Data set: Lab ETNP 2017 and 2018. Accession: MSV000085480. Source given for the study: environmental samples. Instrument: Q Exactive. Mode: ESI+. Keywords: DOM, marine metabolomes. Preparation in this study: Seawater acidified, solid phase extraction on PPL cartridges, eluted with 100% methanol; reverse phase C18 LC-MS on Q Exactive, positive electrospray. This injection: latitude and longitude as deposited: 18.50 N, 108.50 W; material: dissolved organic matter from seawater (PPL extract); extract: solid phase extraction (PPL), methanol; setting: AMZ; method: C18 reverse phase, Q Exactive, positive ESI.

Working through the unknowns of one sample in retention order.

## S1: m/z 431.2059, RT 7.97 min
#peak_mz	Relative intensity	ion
431.2041	100.00	C24H31O7+ precursor
413.1902	21.43
119.0855	12.90	C9H11+
159.1171	12.27	C12H15+
135.0805	11.75	C9H11O+
107.0856	11.71	C8H11+
171.1174	10.53	C13H15+
395.1838	10.47
367.1909	10.18	C23H27O4+ (CH2O2 + H2O lost)
385.2013	10.03	C23H29O5+ (CH2O2 lost)
395.2247	9.55
175.0756	8.92	C11H11O2+
95.0855	8.86	C7H11+
145.1013	8.64	C11H13+
133.1015	8.32	C10H13+
131.0862	7.84	C10H11+
147.1168	7.79	C11H15+
183.1172	7.71	C14H15+
209.1320	7.62	C16H17+
349.2168	7.61
149.0960	7.40	C10H13O+
83.0491	7.38	C5H7O+
307.1693	7.36	C21H23O2+ (C3H8O5 lost)
235.1477	7.11	C18H19+ (C6H12O7 lost)
173.0967	7.10	C12H13O+
147.0809	7.09	C10H11O+
185.1323	7.09	C14H17+
229.1223	7.07	C15H17O2+
81.0700	7.03	C6H9+
161.0960	6.96	C11H13O+
191.1066	6.95	C12H15O2+
339.1964	6.88	C22H27O3+ (C2H4O4 lost)
175.1120	6.81	C12H15O+
213.1276	6.81	C15H17O+
223.1478	6.71	C17H19+
197.1321	6.66	C15H17+
What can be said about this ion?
Tentative composition C24H31O7+.

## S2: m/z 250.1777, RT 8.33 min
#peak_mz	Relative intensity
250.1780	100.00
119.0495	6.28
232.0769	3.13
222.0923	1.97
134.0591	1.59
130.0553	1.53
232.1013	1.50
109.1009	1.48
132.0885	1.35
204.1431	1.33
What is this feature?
Composition C13H25NNaO2+; not identified further. This ion alone may not settle the call.

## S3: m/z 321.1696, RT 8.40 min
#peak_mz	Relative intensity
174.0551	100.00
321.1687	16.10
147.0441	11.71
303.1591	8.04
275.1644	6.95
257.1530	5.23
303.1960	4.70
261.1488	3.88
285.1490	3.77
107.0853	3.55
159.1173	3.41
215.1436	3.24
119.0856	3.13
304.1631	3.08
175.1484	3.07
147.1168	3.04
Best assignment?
Likely formula C18H24O5 ([M+H]+, ion C18H25O5+). Much of the strong signal is not assigned to this ion.

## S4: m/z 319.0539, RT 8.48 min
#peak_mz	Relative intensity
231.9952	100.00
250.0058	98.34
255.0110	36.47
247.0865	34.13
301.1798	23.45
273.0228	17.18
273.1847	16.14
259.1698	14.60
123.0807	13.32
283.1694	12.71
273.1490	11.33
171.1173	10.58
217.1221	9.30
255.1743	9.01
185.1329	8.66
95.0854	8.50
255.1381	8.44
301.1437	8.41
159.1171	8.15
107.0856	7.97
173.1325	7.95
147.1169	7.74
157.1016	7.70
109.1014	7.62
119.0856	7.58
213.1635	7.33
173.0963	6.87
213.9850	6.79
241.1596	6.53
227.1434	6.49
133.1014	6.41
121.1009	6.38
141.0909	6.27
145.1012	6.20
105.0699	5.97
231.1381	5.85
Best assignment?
By mass alone: 109.1014 C8H13+, 107.0856 C8H11+, 105.0699 C8H9+, 95.0854 C7H11+. Formula: undetermined. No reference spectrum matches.

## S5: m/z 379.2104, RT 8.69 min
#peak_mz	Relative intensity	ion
379.2101	100.00	C21H31O6+ precursor
248.0703	11.45
361.2043	7.89
343.1907	5.29	C21H27O4+ (2 H2O lost)
123.0805	4.66	C8H11O+
121.1012	4.61	C9H13+
133.1013	4.46	C10H13+
175.1121	3.91	C12H15O+
145.1011	3.80	C11H13+
255.1389	3.66
301.1806	3.43	C19H25O3+ (C2H6O3 lost)
109.1015	3.31	C8H13+
315.1964	3.31	C20H27O3+ (CH2O2 + H2O lost)
157.1014	3.27	C12H13+
185.1331	3.23	C14H17+ (C7H14O6 lost)
297.1856	3.09	C20H25O2+ (CH6O4 lost)
95.0856	3.05	C7H11+
171.1169	3.02	C13H15+
187.1123	3.01	C13H15O+ (C8H16O5 lost)
165.1272	2.91	C11H17O+
203.1063	2.91	C13H15O2+ (C8H16O4 lost)
93.0699	2.77	C7H9+
83.0858	2.69	C6H11+
143.0856	2.66	C11H11+
159.1169	2.65	C12H15+
315.1606	2.62
245.1546	2.62	C16H21O2+ (C5H10O4 lost)
149.0961	2.61	C10H13O+
273.1494	2.59	C17H21O3+ (C4H10O3 lost)
211.1501	2.54
141.0548	2.48	C7H9O3+
119.0864	2.48	C9H11+
177.1268	2.46	C12H17O+
107.0851	2.44	C8H11+
183.1175	2.31	C14H15+ (C7H16O6 lost)
211.1123	2.28
Annotation?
Tentative composition C21H31O6+. This ion alone may not settle the call.

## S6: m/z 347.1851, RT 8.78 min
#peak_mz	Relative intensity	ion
347.1843	100.00	C20H27O5+ precursor
329.1747	44.70	C20H25O4+ (H2O lost)
283.1695	37.48	C19H23O2+ (CH2O2 + H2O lost)
301.1801	35.38	C19H25O3+ (CH2O2 lost)
315.1561	31.15
118.0863	22.61
255.1745	21.46	C18H23O+ (C2H4O4 lost)
311.1635	17.69	C20H23O3+ (2 H2O lost)
107.0856	15.39	C8H11+
157.1012	14.72	C12H13+ (C8H14O5 lost)
173.1329	14.28	C13H17+ (C7H10O5 lost)
95.0855	14.20	C7H11+
241.1592	14.14	C17H21O+ (C3H6O4 lost)
159.1169	13.64	C12H15+ (C8H12O5 lost)
171.1167	13.27	C13H15+ (C7H12O5 lost)
237.1641	13.16	C18H21+ (C2H6O5 lost)
329.2117	11.87
227.1065	11.17	C15H15O2+ (C5H12O3 lost)
185.1327	11.10	C14H17+ (C6H10O5 lost)
121.1013	11.01	C9H13+
269.1534	10.94	C18H21O2+ (C2H6O3 lost)
187.1112	10.80	C13H15O+ (C7H12O4 lost)
145.1013	10.60	C11H13+
119.0858	10.33	C9H11+
287.1637	9.95	C18H23O3+ (C2H4O2 lost)
109.1013	9.91	C8H13+
223.1480	9.77	C17H19+ (C3H8O5 lost)
241.1221	9.54	C16H17O2+ (C4H10O3 lost)
255.1394	9.53
183.1167	9.52	C14H15+ (C6H12O5 lost)
273.1848	9.31	C18H25O2+ (C2H2O3 lost)
173.0965	9.30	C12H13O+ (C8H14O4 lost)
175.1116	9.20	C12H15O+ (C8H12O4 lost)
211.1123	9.06	C15H15O+ (C5H12O4 lost)
197.1323	9.01	C15H17+ (C5H10O5 lost)
285.1848	8.87	C19H25O2+ (CH2O3 lost)
Identity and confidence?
Likely formula C20H26O5 ([M+H]+, ion C20H27O5+).

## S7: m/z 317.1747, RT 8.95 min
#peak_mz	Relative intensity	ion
317.1744	100.00	C19H25O4+ precursor
271.1693	37.26	C18H23O2+ (CH2O2 lost)
299.1641	30.40	C19H23O3+ (H2O lost)
299.2006	20.83
253.1581	19.15	C18H21O+ (CH2O2 + H2O lost)
107.0854	17.32	C8H11+
257.1540	16.14	C17H21O2+ (C2H4O2 lost)
121.1014	15.99	C9H13+ (C10H12O4 lost)
173.0962	14.65	C12H13O+ (C7H12O3 lost)
95.0857	14.43	C7H11+
271.1331	13.99	C17H19O3+ (C2H6O lost)
183.1170	13.95	C14H15+ (C5H10O4 lost)
133.1011	13.89	C10H13+ (C9H12O4 lost)
105.0701	13.68	C8H9+
243.1748	13.59	C17H23O+ (C2H2O3 lost)
159.1167	12.82	C12H15+ (C7H10O4 lost)
201.1274	12.77	C14H17O+ (C5H8O3 lost)
211.1478	12.70	C16H19+ (C3H6O4 lost)
229.1584	11.65	C16H21O+ (C3H4O3 lost)
145.1015	11.21	C11H13+ (C8H12O4 lost)
299.1302	10.96
213.1275	10.92	C15H17O+ (C4H8O3 lost)
157.1005	10.79	C12H13+ (C7H12O4 lost)
229.1238	10.75
109.0653	10.69	C7H9O+
173.1334	10.68	C13H17+ (C6H8O4 lost)
143.0857	10.17	C11H11+ (C8H14O4 lost)
225.1639	9.91	C17H21+ (C2H4O4 lost)
175.1116	9.71	C12H15O+ (C7H10O3 lost)
239.1433	9.25	C17H19O+ (C2H6O3 lost)
171.1166	8.73	C13H15+ (C6H10O4 lost)
93.0702	8.53	C7H9+
215.1071	8.53	C14H15O2+ (C5H10O2 lost)
281.1545	8.48	C19H21O2+ (2 H2O lost)
225.1285	8.46	C16H17O+ (C3H8O3 lost)
109.1008	8.09	C8H13+
Which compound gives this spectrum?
Likely formula C19H24O4 ([M+H]+, ion C19H25O4+).

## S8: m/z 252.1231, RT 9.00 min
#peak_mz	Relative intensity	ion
252.1231	100.00	C13H18NO4+ precursor
196.0605	92.77	C9H10NO4+ (C4H8 lost)
224.0919	90.58	C11H14NO4+ (C2H4 lost)
178.0501	3.69
Which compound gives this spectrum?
Likely CCOC(=O)c1cc(C(=O)OCC)c(C)nc1C (C13H17NO4, [M+H]+).
Possible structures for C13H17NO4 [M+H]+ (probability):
CCOC(=O)c1cc(C(=O)OCC)c(C)nc1C: 0.73
diethyl 2-ethylpyridine-3,5-dicarboxylate, CCOC(=O)c1cnc(CC)c(C(=O)OCC)c1: 0.08
other: 0.19

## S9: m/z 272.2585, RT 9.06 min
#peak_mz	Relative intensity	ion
254.2479	100.00	C16H32NO+ (H2O lost)
272.2585	34.81	C16H34NO2+ precursor
100.0757	14.56	C5H10NO+ (C11H24O lost)
86.0601	6.40	C4H8NO+ (C12H26O lost)
Identity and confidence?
Likely formula C16H33NO2 ([M+H]+, ion C16H34NO2+).
Possible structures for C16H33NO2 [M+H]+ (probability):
CCCCCCCCCCCCN1CCOC(O)C1 (in silico): 0.11
other: 0.89

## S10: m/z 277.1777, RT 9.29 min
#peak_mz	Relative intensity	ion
277.1776	100.00	C15H26NaO3+ precursor
179.1067	19.41	C11H15O2+ (C4H11NaO lost)
149.0236	11.50
81.0701	5.50	C6H9+ (C9H17NaO3 lost)
259.1693	5.30
161.0962	5.06
133.1014	3.86	C10H13+ (C5H13NaO3 lost)
159.1171	3.69	C12H15+ (C3H11NaO3 lost)
121.1013	3.32	C9H13+ (C6H13NaO3 lost)
171.1165	3.07	C13H15+ (C2H11NaO3 lost)
217.1591	2.92	C15H21O+ (H5NaO2 lost)
231.1746	2.74
259.1331	2.65
175.1111	2.58	C12H15O+ (C3H11NaO2 lost)
231.1382	2.49
145.1007	2.46	C11H13+ (C4H13NaO3 lost)
161.1324	2.44	C12H17+ (C3H9NaO3 lost)
157.1010	2.42	C12H13+ (C3H13NaO3 lost)
175.0753	2.35
105.0700	2.16	C8H9+ (C7H17NaO3 lost)
95.0860	2.15	C7H11+ (C8H15NaO3 lost)
217.1214	2.14
109.1013	2.06	C8H13+ (C7H13NaO3 lost)
189.1645	2.06	C14H21+ (CH5NaO3 lost)
235.1694	2.03	C15H23O2+ (H3NaO lost)
107.0855	2.00	C8H11+ (C7H15NaO3 lost)
119.0852	1.97	C9H11+ (C6H15NaO3 lost)
123.0802	1.82	C8H11O+ (C7H15NaO2 lost)
203.1066	1.77
199.1476	1.77	C15H19+ (H7NaO3 lost)
131.0854	1.72	C10H11+ (C5H15NaO3 lost)
213.1639	1.69
173.1323	1.69	C13H17+ (C2H9NaO3 lost)
219.1384	1.62
135.1166	1.51	C10H15+ (C5H11NaO3 lost)
187.1483	1.50	C14H19+ (CH7NaO3 lost)
Best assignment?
Likely formula C15H26O3 ([M+Na]+, ion C15H26NaO3+). This scan alone may not settle the call.

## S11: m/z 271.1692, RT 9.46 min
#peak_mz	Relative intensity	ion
230.2479	100.00
271.1697	44.70	C18H23O2+ precursor
171.1169	36.23	C13H15+ (C5H8O2 lost)
229.1588	35.79	C16H21O+ (C2H2O lost)
83.0492	35.06	C5H7O+ (C13H16O lost)
183.1169	17.80	C14H15+ (C4H8O2 lost)
187.1118	16.87	C13H15O+ (C5H8O lost)
211.1478	14.09	C16H19+ (C2H4O2 lost)
225.1637	13.29	C17H21+ (CH2O2 lost)
215.1071	12.77	C14H15O2+ (C4H8 lost)
229.9988	12.31
185.1331	12.00	C14H17+ (C4H6O2 lost)
159.1167	11.81	C12H15+ (C6H8O2 lost)
95.0854	11.15	C7H11+ (C11H12O2 lost)
253.1591	11.13	C18H21O+ (H2O lost)
157.1012	10.92	C12H13+ (C6H10O2 lost)
143.0858	10.14	C11H11+ (C7H12O2 lost)
253.0055	9.39
81.0700	9.36	C6H9+ (C12H14O2 lost)
169.1015	9.31	C13H13+ (C5H10O2 lost)
119.0857	9.17	C9H11+ (C9H12O2 lost)
109.1010	8.16	C8H13+ (C10H10O2 lost)
229.1225	7.95	C15H17O2+ (C3H6 lost)
93.0699	7.73	C7H9+ (C11H14O2 lost)
173.0961	7.32	C12H13O+ (C6H10O lost)
105.0702	6.68	C8H9+ (C10H14O2 lost)
197.1323	6.62	C15H17+ (C3H6O2 lost)
107.0856	6.46	C8H11+ (C10H12O2 lost)
175.1477	6.07	C13H19+ (C5H4O2 lost)
121.1012	5.78	C9H13+ (C9H10O2 lost)
145.1013	5.67	C11H13+ (C7H10O2 lost)
211.1128	5.62	C15H15O+ (C3H8O lost)
133.1015	5.50	C10H13+ (C8H10O2 lost)
113.0599	5.41	C6H9O2+ (C12H14 lost)
221.1549	5.11
137.0962	5.07	C9H13O+ (C9H10O lost)
Best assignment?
Composition C18H23O2+; not identified further.

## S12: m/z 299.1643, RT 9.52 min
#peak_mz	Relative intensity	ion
299.1645	100.00	C19H23O3+ precursor
281.2126	18.82
281.1548	15.00
197.0962	13.48	C14H13O+ (C5H10O2 lost)
253.1593	13.18	C18H21O+ (CH2O2 lost)
215.1071	12.96	C14H15O2+ (C5H8O lost)
137.0598	11.41	C8H9O2+ (C11H14O lost)
171.1168	11.25	C13H15+ (C6H8O3 lost)
211.1482	7.61	C16H19+ (C3H4O3 lost)
173.0965	7.42	C12H13O+ (C7H10O2 lost)
225.1635	7.23	C17H21+ (C2H2O3 lost)
83.0494	7.12	C5H7O+
121.1011	6.98	C9H13+ (C10H10O3 lost)
169.1013	6.63	C13H13+ (C6H10O3 lost)
95.0856	6.35	C7H11+
81.0701	6.33	C6H9+
157.1016	6.27	C12H13+ (C7H10O3 lost)
239.1432	6.13	C17H19O+ (C2H4O2 lost)
119.0858	5.98	C9H11+ (C10H12O3 lost)
93.0701	5.41	C7H9+
133.1014	4.86	C10H13+ (C9H10O3 lost)
109.1015	4.36	C8H13+ (C11H10O3 lost)
213.1279	3.99	C15H17O+ (C4H6O2 lost)
107.0855	3.89	C8H11+ (C11H12O3 lost)
183.1168	3.64	C14H15+ (C5H8O3 lost)
97.1011	3.51	C7H13+
249.1858	3.49
175.0761	3.46	C11H11O2+ (C8H12O lost)
197.1329	3.35	C15H17+ (C4H6O3 lost)
235.1486	3.26	C18H19+ (CH2O2 + H2O lost)
201.0912	3.23	C13H13O2+ (C6H10O lost)
241.1222	3.23	C16H17O2+ (C3H6O lost)
225.0915	3.20	C15H13O2+ (C4H10O lost)
145.1013	3.18	C11H13+ (C8H10O3 lost)
147.1171	3.01	C11H15+ (C8H8O3 lost)
253.2167	2.99
What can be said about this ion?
Composition C19H23O3+; not identified further.

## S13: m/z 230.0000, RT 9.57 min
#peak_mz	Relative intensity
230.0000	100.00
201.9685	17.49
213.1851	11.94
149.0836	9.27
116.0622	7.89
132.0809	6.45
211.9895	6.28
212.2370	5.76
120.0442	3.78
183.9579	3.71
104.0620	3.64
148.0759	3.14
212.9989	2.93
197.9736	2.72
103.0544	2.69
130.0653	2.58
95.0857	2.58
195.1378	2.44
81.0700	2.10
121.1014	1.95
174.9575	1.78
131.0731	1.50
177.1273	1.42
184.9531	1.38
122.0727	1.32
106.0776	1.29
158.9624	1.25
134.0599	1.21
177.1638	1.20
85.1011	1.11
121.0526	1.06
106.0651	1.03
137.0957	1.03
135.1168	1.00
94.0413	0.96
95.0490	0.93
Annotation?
Neutral losses: H2O to 211.9895, C2H4 to 201.9685, CH4O to 197.9736, C2H6O to 183.9579. Formula: undetermined. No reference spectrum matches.

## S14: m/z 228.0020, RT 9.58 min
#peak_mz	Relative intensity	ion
228.0020	100.00	C9H11BrNO+ precursor
199.9705	17.52	C7H7BrNO+ (C2H4 lost)
95.0856	15.03	C7H11+ (C2BrNO lost)
175.1483	9.89
109.1013	9.72
149.0836	9.50	C9H11NO+•
116.0621	7.14	C9H8+•
81.0700	6.06	C6H9+ (C3H2BrNO lost)
132.0807	5.83	C9H10N+ (HBrO lost)
83.0858	5.58	C6H11+ (C3BrNO lost)
209.9913	4.97	C9H9BrN+ (H2O lost)
120.0443	4.48	C7H6NO+ (C2H5Br lost)
193.1588	4.10
181.9612	3.71
148.0758	3.66	C9H10NO+ (HBr lost)
104.0621	3.55	C8H8+•
133.1010	3.21
97.1011	3.20
119.0861	3.12	C9H11+ (BrNO lost)
195.9758	2.68	C8H7BrN+ (CH4O lost)
93.0697	2.60	C7H9+ (C2H2BrNO lost)
130.0651	2.42	C9H8N+ (H3BrO lost)
134.0599	2.33	C8H8NO+ (CH3Br lost)
107.0855	2.29	C8H11+ (CBrNO lost)
163.9650	2.27
210.9997	2.25	C9H10BrN+•
111.0803	2.21	C7H11O+ (C2BrN lost)
172.9597	2.03	C6H6BrO+ (C3H5N lost)
147.1168	1.91
105.0698	1.78	C8H9+ (CH2BrNO lost)
103.0542	1.74	C8H7+ (CH4BrNO lost)
91.0541	1.72	C7H7+ (C2H4BrNO lost)
123.1169	1.62
151.1488	1.60
211.1693	1.50
107.0492	1.35	C7H7O+ (C2H4BrN lost)
What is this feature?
Likely formula C9H10BrNO ([M+H]+, ion C9H11BrNO+).

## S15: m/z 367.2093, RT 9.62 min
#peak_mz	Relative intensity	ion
367.2072	100.00	C18H32NaO6+ precursor
187.0755	20.65	C12H11O2+ (C6H21NaO4 lost)
121.1013	10.06	C9H13+
133.1010	9.97	C10H13+
119.0858	7.56	C9H11+
123.0809	7.20	C8H11O+
95.0857	6.80	C7H11+
181.1225	6.77	C11H17O2+ (C7H15NaO4 lost)
163.1123	6.37	C11H15O+
159.1169	5.90	C12H15+
107.0859	5.79	C8H11+
171.1170	5.78	C13H15+ (C5H17NaO6 lost)
331.1903	5.70
81.0702	5.51	C6H9+
109.0648	5.32	C7H9O+
145.1014	5.04	C11H13+
135.0800	5.04	C9H11O+
83.0493	4.95	C5H7O+
105.0700	4.94	C8H9+
147.1164	4.87	C11H15+
175.1115	4.84	C12H15O+ (C6H17NaO5 lost)
109.1015	4.57	C8H13+
123.0414	4.36	C5H8NaO2+
137.0961	4.32	C9H13O+
95.0496	4.30	C6H7O+
183.1169	4.28	C14H15+ (C4H17NaO6 lost)
257.1172	4.09
153.0910	4.04	C9H13O2+
93.0700	3.99	C7H9+
125.0964	3.97	C8H13O+
159.0811	3.88	C11H11O+
135.1169	3.84	C10H15+
99.0442	3.77	C5H7O2+
265.1599	3.70
131.0876	3.44
215.1064	3.43
What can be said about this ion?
Likely formula C18H32O6 ([M+Na]+, ion C18H32NaO6+). This ion alone may not settle the call.

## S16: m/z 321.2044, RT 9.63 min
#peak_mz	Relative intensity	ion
321.2039	100.00	C17H30NaO4+ precursor
303.1953	14.12
95.0858	7.37	C7H11+
133.1008	7.26	C10H13+ (C7H17NaO4 lost)
275.2002	6.87
119.0857	6.78	C9H11+
109.1011	6.67	C8H13+
303.2326	6.54
159.1168	6.46	C12H15+ (C5H15NaO4 lost)
303.1592	6.45
257.1902	6.12
121.1012	6.12	C9H13+
173.1326	5.98	C13H17+ (C4H13NaO4 lost)
107.0855	5.69	C8H11+
285.1846	5.67
109.0646	5.29	C7H9O+
185.1330	5.12	C14H17+ (C3H13NaO4 lost)
147.1165	4.78	C11H15+ (C6H15NaO4 lost)
123.1167	4.34	C9H15+ (C8H15NaO4 lost)
81.0702	4.24	C6H9+
257.1536	4.21
161.0959	4.17	C11H13O+ (C6H17NaO3 lost)
145.1011	4.13	C11H13+ (C6H17NaO4 lost)
173.0961	3.94	C12H13O+ (C5H17NaO3 lost)
285.1480	3.90
137.0962	3.67	C9H13O+ (C8H17NaO3 lost)
93.0700	3.65	C7H9+
171.1170	3.65	C13H15+ (C4H15NaO4 lost)
201.1273	3.62	C14H17O+ (C3H13NaO3 lost)
175.1117	3.58	C12H15O+ (C5H15NaO3 lost)
135.0804	3.45	C9H11O+ (C8H19NaO3 lost)
157.1013	3.43	C12H13+ (C5H17NaO4 lost)
275.1656	3.36
229.1585	3.34	C16H21O+ (CH9NaO3 lost)
197.1322	3.23	C15H17+ (C2H13NaO4 lost)
187.1120	3.20
Best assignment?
Tentative composition C17H30NaO4+. This ion alone may not settle the call.
